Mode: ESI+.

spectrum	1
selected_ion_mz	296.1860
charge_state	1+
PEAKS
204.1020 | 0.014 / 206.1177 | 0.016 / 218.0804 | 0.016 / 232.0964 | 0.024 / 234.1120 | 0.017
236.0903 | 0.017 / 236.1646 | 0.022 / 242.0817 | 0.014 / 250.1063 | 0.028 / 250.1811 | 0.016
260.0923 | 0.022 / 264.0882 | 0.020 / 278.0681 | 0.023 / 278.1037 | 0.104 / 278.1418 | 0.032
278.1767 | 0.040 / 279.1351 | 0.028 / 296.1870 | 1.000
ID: Tentative composition C16H26NO4+. Retention time: 178 s.

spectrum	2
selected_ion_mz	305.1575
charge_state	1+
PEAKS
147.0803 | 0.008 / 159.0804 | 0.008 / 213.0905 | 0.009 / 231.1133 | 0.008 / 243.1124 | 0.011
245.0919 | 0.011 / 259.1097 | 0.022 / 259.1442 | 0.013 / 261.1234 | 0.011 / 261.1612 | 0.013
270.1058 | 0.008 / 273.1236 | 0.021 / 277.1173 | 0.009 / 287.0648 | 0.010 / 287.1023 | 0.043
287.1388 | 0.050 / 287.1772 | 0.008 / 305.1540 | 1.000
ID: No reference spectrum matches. No formula scored well. Retention time: 179 s.

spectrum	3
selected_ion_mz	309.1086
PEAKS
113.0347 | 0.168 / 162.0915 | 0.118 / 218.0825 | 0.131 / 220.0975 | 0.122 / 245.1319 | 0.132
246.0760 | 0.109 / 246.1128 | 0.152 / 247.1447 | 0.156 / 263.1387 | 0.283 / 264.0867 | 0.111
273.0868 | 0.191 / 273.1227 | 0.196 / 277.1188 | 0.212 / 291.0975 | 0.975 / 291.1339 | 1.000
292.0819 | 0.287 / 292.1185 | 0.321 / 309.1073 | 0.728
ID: Tentative composition C14H17N2O6+. Retention time: 181 s.

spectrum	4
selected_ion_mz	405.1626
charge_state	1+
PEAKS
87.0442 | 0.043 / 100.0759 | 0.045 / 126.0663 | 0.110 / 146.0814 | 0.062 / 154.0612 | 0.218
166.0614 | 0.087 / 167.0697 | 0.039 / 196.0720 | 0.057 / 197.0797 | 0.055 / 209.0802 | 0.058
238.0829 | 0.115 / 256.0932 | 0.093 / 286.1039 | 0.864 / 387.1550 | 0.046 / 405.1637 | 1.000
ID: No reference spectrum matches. Candidate ion formulas, none certain: C15H25N4O9+ 0.14. Fragments with one fitting formula: 154.0612 C6H8N3O2+, 146.0814 C6H12NO3+, 126.0663 C5H8N3O+, 100.0759 C5H10NO+. Retention time: 183 s.

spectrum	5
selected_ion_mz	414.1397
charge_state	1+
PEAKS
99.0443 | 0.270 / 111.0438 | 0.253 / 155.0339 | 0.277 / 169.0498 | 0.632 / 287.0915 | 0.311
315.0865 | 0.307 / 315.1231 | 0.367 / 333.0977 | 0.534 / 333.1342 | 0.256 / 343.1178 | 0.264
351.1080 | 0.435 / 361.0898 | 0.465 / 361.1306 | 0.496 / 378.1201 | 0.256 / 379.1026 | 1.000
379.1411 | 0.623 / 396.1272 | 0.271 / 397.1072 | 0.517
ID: Likely formula C18H20O10 ([M+NH4]+, ion C18H24NO10+). Retention time: 183 s.

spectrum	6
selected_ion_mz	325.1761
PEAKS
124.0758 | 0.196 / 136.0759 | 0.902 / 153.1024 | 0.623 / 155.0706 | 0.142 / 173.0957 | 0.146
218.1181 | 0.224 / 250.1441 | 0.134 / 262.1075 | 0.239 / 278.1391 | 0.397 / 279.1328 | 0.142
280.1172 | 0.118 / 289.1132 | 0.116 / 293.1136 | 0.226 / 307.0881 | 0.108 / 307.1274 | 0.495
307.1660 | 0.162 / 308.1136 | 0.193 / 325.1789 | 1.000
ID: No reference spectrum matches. No formula scored well. Neutral losses: H2O to 307.1660, C2H7N to 280.1172, C2H5NO2 to 250.1441. Fragments with one fitting formula: 155.0706 C8H11O3+, 153.1024 C8H13N2O+, 136.0759 C8H10NO+, 124.0758 C7H10NO+. Retention time: 187 s.

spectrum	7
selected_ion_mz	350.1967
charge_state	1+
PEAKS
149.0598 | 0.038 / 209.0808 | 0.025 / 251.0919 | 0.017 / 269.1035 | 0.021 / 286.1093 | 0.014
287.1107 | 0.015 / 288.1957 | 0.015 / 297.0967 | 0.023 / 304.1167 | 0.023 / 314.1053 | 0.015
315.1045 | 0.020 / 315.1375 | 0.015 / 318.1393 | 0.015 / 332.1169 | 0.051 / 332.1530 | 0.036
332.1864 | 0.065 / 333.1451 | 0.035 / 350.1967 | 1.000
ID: Tentative composition C19H28NO5+. Retention time: 189 s.

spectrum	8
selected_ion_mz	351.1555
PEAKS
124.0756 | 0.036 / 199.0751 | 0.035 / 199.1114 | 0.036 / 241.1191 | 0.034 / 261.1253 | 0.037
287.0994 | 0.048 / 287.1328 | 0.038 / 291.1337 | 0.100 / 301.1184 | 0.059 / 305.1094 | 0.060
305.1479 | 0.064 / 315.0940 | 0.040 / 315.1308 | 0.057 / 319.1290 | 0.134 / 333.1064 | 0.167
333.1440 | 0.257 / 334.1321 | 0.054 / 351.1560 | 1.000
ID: Tentative composition C17H23N2O6+. Retention time: 194 s.

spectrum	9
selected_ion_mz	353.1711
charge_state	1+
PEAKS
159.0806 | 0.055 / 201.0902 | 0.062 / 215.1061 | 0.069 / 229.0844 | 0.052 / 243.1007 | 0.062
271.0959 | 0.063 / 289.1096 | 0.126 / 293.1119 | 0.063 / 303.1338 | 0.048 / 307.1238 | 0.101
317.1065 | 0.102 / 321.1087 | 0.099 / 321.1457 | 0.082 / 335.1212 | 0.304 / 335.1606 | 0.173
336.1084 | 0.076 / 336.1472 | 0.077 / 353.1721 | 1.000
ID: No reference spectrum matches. No formula scored well. Neutral losses: H2O to 335.1606, CH4O to 321.1457. Retention time: 195 s.

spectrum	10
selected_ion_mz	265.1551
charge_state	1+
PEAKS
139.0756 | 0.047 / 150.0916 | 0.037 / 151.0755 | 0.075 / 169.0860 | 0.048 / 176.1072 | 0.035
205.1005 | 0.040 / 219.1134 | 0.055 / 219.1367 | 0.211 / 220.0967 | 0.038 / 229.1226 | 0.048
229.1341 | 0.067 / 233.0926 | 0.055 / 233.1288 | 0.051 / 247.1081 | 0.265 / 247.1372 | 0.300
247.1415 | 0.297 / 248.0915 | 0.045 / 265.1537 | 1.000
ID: The ion is C14H21N2O3+. A better scan would help confirm this. Retention time: 195 s.

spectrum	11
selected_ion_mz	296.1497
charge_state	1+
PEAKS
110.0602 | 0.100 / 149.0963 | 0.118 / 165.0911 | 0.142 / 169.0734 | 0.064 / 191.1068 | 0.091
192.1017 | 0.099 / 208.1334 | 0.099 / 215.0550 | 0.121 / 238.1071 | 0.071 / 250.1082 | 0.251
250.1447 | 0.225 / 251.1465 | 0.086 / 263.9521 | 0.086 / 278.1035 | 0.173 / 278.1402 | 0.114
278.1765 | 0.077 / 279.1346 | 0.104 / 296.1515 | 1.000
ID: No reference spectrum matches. No formula scored well. Neutral losses: H2O to 278.1402, CH2O2 to 250.1447, C2H6O to 250.1082. Fragments with one fitting formula: 149.0963 C10H13O+, 110.0602 C6H8NO+. Retention time: 195 s.

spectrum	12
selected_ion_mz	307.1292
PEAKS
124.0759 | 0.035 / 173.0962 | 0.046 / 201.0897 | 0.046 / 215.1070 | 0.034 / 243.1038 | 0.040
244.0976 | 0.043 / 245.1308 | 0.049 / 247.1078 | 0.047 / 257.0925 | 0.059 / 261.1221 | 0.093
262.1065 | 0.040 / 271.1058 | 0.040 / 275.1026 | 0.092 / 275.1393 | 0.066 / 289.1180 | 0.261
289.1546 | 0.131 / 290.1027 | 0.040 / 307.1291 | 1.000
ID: Tentative composition C15H19N2O5+. Retention time: 195 s.

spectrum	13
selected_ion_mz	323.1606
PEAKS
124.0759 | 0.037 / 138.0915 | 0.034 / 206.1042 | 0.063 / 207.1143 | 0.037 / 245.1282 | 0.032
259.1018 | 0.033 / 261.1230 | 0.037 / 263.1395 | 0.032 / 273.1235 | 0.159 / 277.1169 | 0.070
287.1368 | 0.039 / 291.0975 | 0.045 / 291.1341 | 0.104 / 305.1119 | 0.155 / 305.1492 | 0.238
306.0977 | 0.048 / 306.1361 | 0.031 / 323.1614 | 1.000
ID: Tentative composition C16H23N2O5+. Retention time: 196 s.

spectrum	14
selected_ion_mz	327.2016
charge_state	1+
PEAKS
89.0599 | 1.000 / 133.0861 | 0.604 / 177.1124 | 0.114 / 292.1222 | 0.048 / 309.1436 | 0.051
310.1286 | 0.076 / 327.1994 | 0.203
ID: Likely heptaethylene glycol, OCCOCCOCCOCCOCCOCCOCCO or a close isomer (C14H30O8, [M+H]+). Retention time: 196 s.
Ranked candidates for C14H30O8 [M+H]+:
  heptaethylene glycol, OCCOCCOCCOCCOCCOCCOCCO 14%
  other 86%

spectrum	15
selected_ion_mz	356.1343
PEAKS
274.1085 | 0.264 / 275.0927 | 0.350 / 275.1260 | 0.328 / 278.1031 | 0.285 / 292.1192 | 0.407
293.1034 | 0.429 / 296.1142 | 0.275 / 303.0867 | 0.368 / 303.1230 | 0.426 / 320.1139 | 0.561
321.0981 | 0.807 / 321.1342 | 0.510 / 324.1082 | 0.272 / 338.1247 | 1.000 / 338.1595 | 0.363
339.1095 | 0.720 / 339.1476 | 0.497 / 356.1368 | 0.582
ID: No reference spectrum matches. No formula scored well. Neutral losses: H2O to 338.1247, H2O + NH3 to 321.0981, 2 H2O to 320.1139, CH2O2 + H2O to 292.1192. Retention time: 198 s.

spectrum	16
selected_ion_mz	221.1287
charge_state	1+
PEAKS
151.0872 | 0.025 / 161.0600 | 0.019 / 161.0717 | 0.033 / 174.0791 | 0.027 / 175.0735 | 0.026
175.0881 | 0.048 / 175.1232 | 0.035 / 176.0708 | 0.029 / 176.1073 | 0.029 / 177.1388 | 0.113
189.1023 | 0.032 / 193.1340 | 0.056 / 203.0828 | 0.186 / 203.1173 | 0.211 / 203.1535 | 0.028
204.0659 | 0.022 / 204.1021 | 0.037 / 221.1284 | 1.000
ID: Likely formula C12H16N2O2 ([M+H]+, ion C12H17N2O2+). Retention time: 198 s.

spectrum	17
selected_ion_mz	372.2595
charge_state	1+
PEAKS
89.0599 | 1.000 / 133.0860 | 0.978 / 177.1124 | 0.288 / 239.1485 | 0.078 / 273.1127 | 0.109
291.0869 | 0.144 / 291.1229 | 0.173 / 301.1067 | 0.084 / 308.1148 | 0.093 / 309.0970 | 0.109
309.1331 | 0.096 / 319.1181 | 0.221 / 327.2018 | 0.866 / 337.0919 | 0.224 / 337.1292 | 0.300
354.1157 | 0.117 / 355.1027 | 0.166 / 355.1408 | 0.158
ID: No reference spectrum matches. No formula scored well. Neutral losses: C2H7N to 327.2018. Fragments with one fitting formula: 133.0860 C6H13O3+, 89.0599 C4H9O2+. Retention time: 199 s.

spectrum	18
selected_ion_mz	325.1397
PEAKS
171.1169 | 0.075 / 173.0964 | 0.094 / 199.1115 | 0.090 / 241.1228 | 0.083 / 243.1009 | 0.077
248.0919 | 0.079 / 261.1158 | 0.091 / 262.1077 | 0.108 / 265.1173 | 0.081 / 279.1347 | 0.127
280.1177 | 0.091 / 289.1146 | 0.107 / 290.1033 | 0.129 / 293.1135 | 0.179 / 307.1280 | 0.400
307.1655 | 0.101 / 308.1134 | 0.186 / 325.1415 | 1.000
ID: The ion is C15H21N2O6+. A better scan would help confirm this. Retention time: 199 s.

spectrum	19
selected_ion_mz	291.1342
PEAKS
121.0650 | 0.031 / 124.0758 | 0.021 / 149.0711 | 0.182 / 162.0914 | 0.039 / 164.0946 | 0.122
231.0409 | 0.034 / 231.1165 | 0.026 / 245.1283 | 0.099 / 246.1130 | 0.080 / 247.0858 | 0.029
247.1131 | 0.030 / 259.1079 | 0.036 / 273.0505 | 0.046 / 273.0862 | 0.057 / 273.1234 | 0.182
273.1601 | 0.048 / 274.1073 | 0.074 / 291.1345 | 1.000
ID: The ion is C15H19N2O4+. A better scan would help confirm this. Retention time: 200 s.

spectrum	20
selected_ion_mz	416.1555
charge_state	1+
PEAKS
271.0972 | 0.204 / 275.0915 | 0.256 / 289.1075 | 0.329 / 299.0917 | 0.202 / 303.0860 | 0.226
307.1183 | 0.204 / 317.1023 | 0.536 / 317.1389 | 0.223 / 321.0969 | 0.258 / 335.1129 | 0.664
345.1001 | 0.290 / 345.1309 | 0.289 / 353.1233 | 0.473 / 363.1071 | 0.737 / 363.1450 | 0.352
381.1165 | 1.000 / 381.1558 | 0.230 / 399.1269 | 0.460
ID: Likely formula C18H22O10 ([M+NH4]+, ion C18H26NO10+). Retention time: 200 s.

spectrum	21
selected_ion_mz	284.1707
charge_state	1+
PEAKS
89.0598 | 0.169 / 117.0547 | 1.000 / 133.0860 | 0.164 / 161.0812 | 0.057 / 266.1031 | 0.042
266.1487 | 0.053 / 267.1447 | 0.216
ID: Tentatively COC(=O)COCCOCCOCCOCCO (C11H22O7, [M+NH4]+). Retention time: 201 s.
Ranked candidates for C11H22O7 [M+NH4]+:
  COC(=O)COCCOCCOCCOCCO 69%
  other 31%

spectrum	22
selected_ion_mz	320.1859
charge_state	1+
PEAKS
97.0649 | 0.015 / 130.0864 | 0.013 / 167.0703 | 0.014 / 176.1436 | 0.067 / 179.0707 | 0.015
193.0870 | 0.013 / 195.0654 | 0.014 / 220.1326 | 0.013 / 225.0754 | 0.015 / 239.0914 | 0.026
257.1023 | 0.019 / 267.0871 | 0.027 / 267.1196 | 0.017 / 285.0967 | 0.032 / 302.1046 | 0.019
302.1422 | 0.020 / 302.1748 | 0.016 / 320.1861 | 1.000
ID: Tentative composition C18H26NO4+. A better scan would help confirm this. Retention time: 201 s.

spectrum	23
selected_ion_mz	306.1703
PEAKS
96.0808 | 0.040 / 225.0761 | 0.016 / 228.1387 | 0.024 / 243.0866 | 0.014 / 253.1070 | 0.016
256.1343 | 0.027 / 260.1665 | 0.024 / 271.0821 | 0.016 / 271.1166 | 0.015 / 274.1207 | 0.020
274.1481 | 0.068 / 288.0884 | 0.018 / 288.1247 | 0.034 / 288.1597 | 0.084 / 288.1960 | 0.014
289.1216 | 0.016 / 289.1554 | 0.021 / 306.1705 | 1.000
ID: Likely formula C17H23NO4 ([M+H]+, ion C17H24NO4+). A better scan would help confirm this. Retention time: 205 s.

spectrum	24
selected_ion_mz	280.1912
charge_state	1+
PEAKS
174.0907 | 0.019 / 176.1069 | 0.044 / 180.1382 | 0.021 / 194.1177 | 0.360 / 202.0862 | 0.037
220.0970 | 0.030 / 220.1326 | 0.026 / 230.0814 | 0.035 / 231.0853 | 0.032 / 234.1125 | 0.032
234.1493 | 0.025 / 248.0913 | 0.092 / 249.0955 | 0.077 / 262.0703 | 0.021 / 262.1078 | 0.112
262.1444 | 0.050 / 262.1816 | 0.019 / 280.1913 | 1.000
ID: Tentative composition C16H26NO3+. Retention time: 205 s.

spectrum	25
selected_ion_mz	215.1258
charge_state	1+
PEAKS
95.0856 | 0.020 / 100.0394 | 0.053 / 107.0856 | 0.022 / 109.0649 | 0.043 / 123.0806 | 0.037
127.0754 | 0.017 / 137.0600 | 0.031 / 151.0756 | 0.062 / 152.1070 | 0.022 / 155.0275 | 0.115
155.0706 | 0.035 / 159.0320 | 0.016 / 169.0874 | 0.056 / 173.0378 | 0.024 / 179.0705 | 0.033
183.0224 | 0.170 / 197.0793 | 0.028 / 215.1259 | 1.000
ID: Tentative composition C9H20NaO4+. This ion alone may not settle the call. Retention time: 207 s.

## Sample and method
Source given for the study: environmental samples
Instrument: Q Exactive
Sample: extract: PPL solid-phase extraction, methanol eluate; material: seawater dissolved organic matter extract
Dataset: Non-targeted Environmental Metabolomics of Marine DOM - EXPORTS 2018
